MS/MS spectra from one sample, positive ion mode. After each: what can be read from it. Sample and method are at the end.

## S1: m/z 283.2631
++++ (over 50%): 81.070 [C6H9+], 83.086 [C6H11+], 95.085 [C7H11+], 97.101 [C7H13+], 121.101, 135.117 [C10H15+], 149.132 [C11H17+], 219.211 [C16H27+], 237.221 [C16H29O+]
+++ (15 to 50%): 93.070 [C7H9+], 97.065 [C6H9O+], 107.085 [C8H11+], 109.101 [C8H13+], 111.080 [C7H11O+], 111.117 [C8H15+], 123.117 [C9H15+], 137.132 [C10H17+], 163.148, 283.263 [C18H35O2+ (precursor)]
++ (4 to 15%): 79.054 [C6H7+], 83.049 [C5H7O+], 85.101 [C6H13+], 115.075 [C6H11O2+], 125.096, 125.132 [C9H17+], 139.112 [C9H15O+], 143.107 [C8H15O2+], 153.127 [C10H17O+], 167.143 [C11H19O+], 177.164, 181.158 [C12H21O+]
Assignment: Probably FA 16:1 ethyl ester, C18H34O2, as [M+H]+. (p = 0.73). RT 436 s.

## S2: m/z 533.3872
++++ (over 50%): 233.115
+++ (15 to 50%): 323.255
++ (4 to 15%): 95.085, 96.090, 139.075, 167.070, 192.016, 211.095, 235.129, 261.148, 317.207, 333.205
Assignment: Ion formula probably C28H54NO8+. What was isolated is the M+1 isotope of that ion. RT 437 s.

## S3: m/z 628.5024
++++ (over 50%): 89.060 [C4H9O2+], 133.086 [C6H13O3+]
+++ (15 to 50%): 85.101 [C6H13+], 177.112 [C8H17O4+]
++ (4 to 15%): 87.044 [C4H7O2+], 97.101 [C7H13+], 117.091 [C6H13O2+], 285.279 [C18H37O2+], 329.305 [C20H41O3+], 415.253 [C18H39O10+], 611.472 [C32H67O10+], 628.498 [C32H70NO10+ (precursor)]
Assignment: Tentatively CCCCCCCCCCCCCCOCCOCCOCCOCCOCCOCCOCCOCCOCCO or a related isomer (C32H66O10, [M+NH4]+). Likely class: Organooxygen compounds. (p = 0.52). RT 432 s.

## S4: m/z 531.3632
++++ (over 50%): 531.367 [C30H52NaO6+ (precursor)]
+++ (15 to 50%): 233.115 [C12H18NaO3+]
++ (4 to 15%): 95.086 [C7H11+], 109.101 [C8H13+], 319.225 [C18H32NaO3+], 321.240 [C18H34NaO3+]
+ (up to 4%): 81.070 [C6H9+], 84.899, 90.871, 99.044 [C5H7O2+], 107.086 [C8H11+], 125.096, 135.117 [C10H15+], 149.096 [C10H13O+], 159.117 [C12H15+], 188.087, 235.131 [C12H20NaO3+], 290.010
Assignment: Ion formula probably C30H52NaO6+. This scan alone may not settle the call. (p = 0.65). RT 423 s.

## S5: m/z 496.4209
++++ (over 50%): 89.060
+++ (15 to 50%): 85.101 [C6H13+], 133.086
++ (4 to 15%): 97.101 [C7H13+], 177.112, 283.175 [C12H27O7+], 479.394 [C26H55O7+]
Assignment: Tentatively 3,6,9,12,15,18-Hexaoxadotriacontan-1-ol, CCCCCCCCCCCCCCOCCOCCOCCOCCOCCOCCO or a related isomer (C26H54O7, [M+NH4]+). Likely class: Organooxygen compounds. (p = 0.59). RT 438 s.
Structure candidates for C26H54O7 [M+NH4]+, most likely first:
  3,6,9,12,15,18-Hexaoxadotriacontan-1-ol, CCCCCCCCCCCCCCOCCOCCOCCOCCOCCOCCO 59%
  something else 41%

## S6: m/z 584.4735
++++ (over 50%): 89.060 [C4H9O2+]
+++ (15 to 50%): 85.101 [C6H13+], 133.086 [C6H13O3+]
++ (4 to 15%): 87.044 [C4H7O2+], 117.091 [C6H13O2+], 177.112 [C8H17O4+], 285.279 [C18H37O2+], 371.227 [C16H35O9+], 567.446 [C30H63O9+]
Assignment: Tentatively CCCCCCCCCCCCCCOCCOCCOCCOCCOCCOCCOCCOCCO or a related isomer (C30H62O9, [M+NH4]+). Likely class: Organooxygen compounds. (p = 0.65). RT 434 s.
Structure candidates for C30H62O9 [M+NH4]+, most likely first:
  CCCCCCCCCCCCCCOCCOCCOCCOCCOCCOCCOCCOCCO 65%
  something else 35%

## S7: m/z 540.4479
++++ (over 50%): 89.060
+++ (15 to 50%): 85.101 [C6H13+], 133.086
++ (4 to 15%): 83.086 [C6H11+], 87.044 [C4H7O2+], 97.101 [C7H13+], 177.112, 327.201 [C14H31O8+], 523.419 [C28H59O8+]
Assignment: Tentatively CCCCCCCCCCCCCCOCCOCCOCCOCCOCCOCCOCCO or a related isomer (C28H58O8, [M+NH4]+). Likely class: Organooxygen compounds. (p = 0.53). RT 435 s.
Structure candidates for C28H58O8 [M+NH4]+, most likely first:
  CCCCCCCCCCCCCCOCCOCCOCCOCCOCCOCCOCCO 53%
  something else 47%

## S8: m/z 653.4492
++++ (over 50%): 100.112 [C6H14N+]
+++ (15 to 50%): 86.096 [C5H12N+], 228.159 [C12H22NO3+], 313.248 [C17H33N2O3+], 341.243 [C18H33N2O4+], 625.453 [C33H61N4O7+], 653.445 [C34H61N4O8+ (precursor)]
++ (4 to 15%): 285.217 [C15H29N2O3+], 299.232 [C16H31N2O3+], 472.340
Assignment: Tentatively Sporidesmolide II, CCC(C)C1N=C(O)C(C(C)C)OC(=O)C(CC(C)C)N(C)C(=O)C(C(C)C)N=C(O)C(C(C)C)OC(=O)C(CC(C)C)N=C1O or a related isomer (C34H60N4O8, [M+H]+). Likely class: Peptidomimetics. (p = 0.62). RT 428 s.
Structure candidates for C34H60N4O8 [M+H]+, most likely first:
  Sporidesmolide II, CCC(C)C1N=C(O)C(C(C)C)OC(=O)C(CC(C)C)N(C)C(=O)C(C(C)C)N=C(O)C(C(C)C)OC(=O)C(CC(C)C)N=C1O 62%
  CC(C)CC1NC(=O)C(C(C)C)NC(=O)C(C(C)C)OC(=O)C(CC(C)C)N(C)C(=O)C(C(C)C)NC(=O)C(CC(C)C)OC1=O 8%
  something else 30%

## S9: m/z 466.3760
++++ (over 50%): 87.044 [C4H7O2+]
+++ (15 to 50%): 89.060
++ (4 to 15%): 93.070 [C7H9+], 95.049 [C6H7O+], 103.039 [C4H7O3+], 103.068, 103.075 [C5H11O2+], 107.086 [C8H11+], 133.086, 239.149 [C10H23O6+], 273.717, 295.213 [C14H31O6+]
Assignment: Likely formula C24H48O7 ([M+NH4]+, ion C24H52NO7+). Likely class: Carboxylic acids and derivatives. (p = 0.86). RT 436 s.
Structure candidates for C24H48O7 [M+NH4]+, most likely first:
  CCCCCCCCCCCCOCCOCCOCCOCCOCCOC(C)=O 30%
  CCCCCCCCCCCCCCOCCOCCOCCOCCOCC(=O)O 13%
  CCCCCCCCCCCCCCOC(=O)COCCOCCOCCOCCO (in silico) 3%
  something else 54%

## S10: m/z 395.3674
++++ (over 50%): 395.367 [C29H47+ (precursor)]
+++ (15 to 50%): 81.070 [C6H9+], 83.086 [C6H11+], 93.070 [C7H9+], 95.086 [C7H11+], 105.070 [C8H9+], 107.085 [C8H11+], 109.101 [C8H13+], 133.101 [C10H13+], 145.101 [C11H13+], 147.117 [C11H15+], 159.117 [C12H15+], 173.132 [C13H17+]
++ (4 to 15%): 79.054 [C6H7+], 85.101 [C6H13+], 91.054 [C7H7+], 97.101 [C7H13+], 99.080, 111.117 [C8H15+], 117.070 [C9H9+], 119.085 [C9H11+], 121.101, 123.117 [C9H15+], 131.085 [C10H11+], 135.117 [C10H15+], 149.132 [C11H17+], 157.101 [C12H13+], 161.133 [C12H17+], 171.117 [C13H15+], 175.148 [C13H19+], 185.132 [C14H17+], 187.148 [C14H19+], 199.148 [C15H19+], 213.163 [C16H21+], 241.195 [C18H25+], 255.211 [C19H27+]
Assignment: Likely formula C29H50O2 ([M+H-2H2O]+, ion C29H47+). Likely class: Steroids and steroid derivatives. (p = 0.85). RT 424 s.

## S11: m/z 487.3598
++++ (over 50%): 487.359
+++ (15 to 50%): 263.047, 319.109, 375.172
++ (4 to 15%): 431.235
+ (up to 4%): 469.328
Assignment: Composition C25H52NaO7+; not identified further. Another ion of the same compound would help confirm this. RT 418 s.

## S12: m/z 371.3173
++++ (over 50%): 97.065 [C6H9O+]
+++ (15 to 50%): 115.075 [C6H11O2+]
++ (4 to 15%): 79.054 [C6H7+], 81.070 [C6H9+], 83.086 [C6H11+], 85.065 [C5H9O+], 85.101 [C6H13+], 95.085 [C7H11+], 109.101 [C8H13+], 145.101 [C11H13+]
Assignment: Ion formula probably C22H43O4+. Another ion of the same compound would help confirm this. (p = 0.86). RT 426 s.

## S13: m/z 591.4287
++++ (over 50%): 411.362 [C29H47O+]
++ (4 to 15%): 81.070 [C6H9+]
Assignment: Tentatively CCC(CCC(C)C1CCC2C3C(=O)C=C4CC(OC5OC(CO)C(O)C(O)C5O)CCC4(C)C3CCC12C)C(C)C or a related isomer (C35H58O7, [M+H]+). Likely class: Steroids and steroid derivatives. (p = 0.66). RT 430 s.
Structure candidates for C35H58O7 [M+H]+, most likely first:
  CCC(CCC(C)C1CCC2C3C(=O)C=C4CC(OC5OC(CO)C(O)C(O)C5O)CCC4(C)C3CCC12C)C(C)C 66%
  something else 34%

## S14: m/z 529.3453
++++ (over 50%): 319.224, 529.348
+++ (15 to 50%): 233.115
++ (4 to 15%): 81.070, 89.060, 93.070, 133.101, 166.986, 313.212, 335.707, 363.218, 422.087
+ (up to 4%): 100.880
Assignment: Small ions: 133.101 C10H13+, 93.070 C7H9+, 89.060 C4H9O2+, 81.070 C6H9+. No confident formula. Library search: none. RT 437 s.

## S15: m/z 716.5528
++++ (over 50%): 89.060 [C4H9O2+]
+++ (15 to 50%): 85.101 [C6H13+], 133.086 [C6H13O3+]
++ (4 to 15%): 87.044 [C4H7O2+], 97.101 [C7H13+], 117.091 [C6H13O2+], 177.112 [C8H17O4+], 285.278 [C18H37O2+], 699.523 [C36H75O12+], 716.552 [C36H78NO12+ (precursor)]
Assignment: Tentatively CCCCCCCCCCCCCCOCCOCCOCCOCCOCCOCCOCCOCCOCCOCCOCCO or a related isomer (C36H74O12, [M+NH4]+). Likely class: Organooxygen compounds. (p = 0.69). RT 430 s.
Structure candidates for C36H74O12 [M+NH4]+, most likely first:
  CCCCCCCCCCCCCCOCCOCCOCCOCCOCCOCCOCCOCCOCCOCCOCCO 69%
  something else 31%

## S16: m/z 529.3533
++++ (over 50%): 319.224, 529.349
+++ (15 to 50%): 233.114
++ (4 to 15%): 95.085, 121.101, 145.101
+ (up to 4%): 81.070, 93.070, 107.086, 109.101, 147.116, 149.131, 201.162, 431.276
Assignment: Small ions: 95.085 C7H11+. No confident formula. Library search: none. RT 434 s.

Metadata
Source given for the study: Homo sapiens
Acquired on: Q Exactive
Setting: house
Material: surface swab
Extract: ethanol
Study: Homechem LCMS data
